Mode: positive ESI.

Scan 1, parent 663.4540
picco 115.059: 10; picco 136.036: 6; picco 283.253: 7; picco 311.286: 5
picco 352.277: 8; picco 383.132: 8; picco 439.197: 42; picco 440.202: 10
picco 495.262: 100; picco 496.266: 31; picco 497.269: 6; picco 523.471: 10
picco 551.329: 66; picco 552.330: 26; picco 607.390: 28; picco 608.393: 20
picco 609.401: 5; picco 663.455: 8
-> The ion is C42H64O4P+. This scan alone may not settle the call. Elutes at 7.1 min.

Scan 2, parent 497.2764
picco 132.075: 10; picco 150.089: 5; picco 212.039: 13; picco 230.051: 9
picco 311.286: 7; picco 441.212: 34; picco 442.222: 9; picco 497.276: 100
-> Ion formula probably C26H34N8NaO+. This scan alone may not settle the call. Estimated probability 0.78. Elutes at 5.7 min.
Assigned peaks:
  150.089: C7H13NNaO+
  441.212: C22H26N8NaO+
  497.276: C26H34N8NaO+ (precursor)

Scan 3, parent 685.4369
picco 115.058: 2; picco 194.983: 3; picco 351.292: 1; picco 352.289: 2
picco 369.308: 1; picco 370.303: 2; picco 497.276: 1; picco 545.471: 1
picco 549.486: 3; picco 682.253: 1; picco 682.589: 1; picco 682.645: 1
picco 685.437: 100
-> The ion is C42H63NaO4P+. Another ion of the same compound would help confirm this. Elutes at 7.1 min.

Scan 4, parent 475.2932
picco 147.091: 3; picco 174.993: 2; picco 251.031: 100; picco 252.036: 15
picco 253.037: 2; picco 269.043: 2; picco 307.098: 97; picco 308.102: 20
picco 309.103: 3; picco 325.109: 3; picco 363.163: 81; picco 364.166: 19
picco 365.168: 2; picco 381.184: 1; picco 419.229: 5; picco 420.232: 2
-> Ion formula probably C26H35N8O+. Another ion of the same compound would help confirm this. Some main peaks are unassigned, so the spectrum may be mixed. Elutes at 5.7 min.

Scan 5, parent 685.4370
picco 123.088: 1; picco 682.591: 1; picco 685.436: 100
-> The ion is C42H63NaO4P+. Another ion of the same compound would help confirm this. Elutes at 7.3 min.

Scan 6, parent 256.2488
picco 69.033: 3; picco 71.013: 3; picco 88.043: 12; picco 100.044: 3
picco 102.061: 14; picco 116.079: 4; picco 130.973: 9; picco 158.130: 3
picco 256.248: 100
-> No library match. Formula: undetermined. Elutes at 5.9 min.

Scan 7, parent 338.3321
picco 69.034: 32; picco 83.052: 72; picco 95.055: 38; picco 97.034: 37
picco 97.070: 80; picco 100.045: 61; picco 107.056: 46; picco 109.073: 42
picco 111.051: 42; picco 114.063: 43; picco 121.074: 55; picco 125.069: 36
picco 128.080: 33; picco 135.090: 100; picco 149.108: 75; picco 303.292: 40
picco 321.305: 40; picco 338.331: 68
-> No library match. Formula: undetermined. Precursor loses NH3 to 321.305. Elutes at 6.7 min.

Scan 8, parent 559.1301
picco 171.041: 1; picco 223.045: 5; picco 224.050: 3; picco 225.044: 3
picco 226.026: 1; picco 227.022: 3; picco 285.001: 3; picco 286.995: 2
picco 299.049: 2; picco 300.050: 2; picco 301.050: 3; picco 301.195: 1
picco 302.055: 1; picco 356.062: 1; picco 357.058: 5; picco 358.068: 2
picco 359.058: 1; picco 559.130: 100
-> Ion formula probably C26H25ClN6NaO3S+. This scan alone may not settle the call. Estimated probability 0.69. Elutes at 6.2 min.
Possible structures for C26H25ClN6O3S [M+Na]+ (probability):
  N#CCCN(C1CCCC1)S(=O)(=O)c1ccc(Nc2ncc3c(n2)-c2ccc(Cl)cc2NC(=O)C3)cc1 0.08
  [C-]#[N+]CCN(C1CCCC1)S(=O)(=O)c1ccc(Nc2ncc3c(n2)-c2ccc(Cl)cc2NC(=O)C3)cc1 0.03
  something else 0.89
Assigned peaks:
  356.062: C18H15ClN3OS+
  559.130: C26H25ClN6NaO3S+ (precursor)

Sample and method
Study organism: Skin microbe isolates
Mass spectrometer: impact HD
This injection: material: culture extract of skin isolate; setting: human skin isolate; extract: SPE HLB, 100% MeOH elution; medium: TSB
Project: Human Skin Microbiome Isolates
Accession: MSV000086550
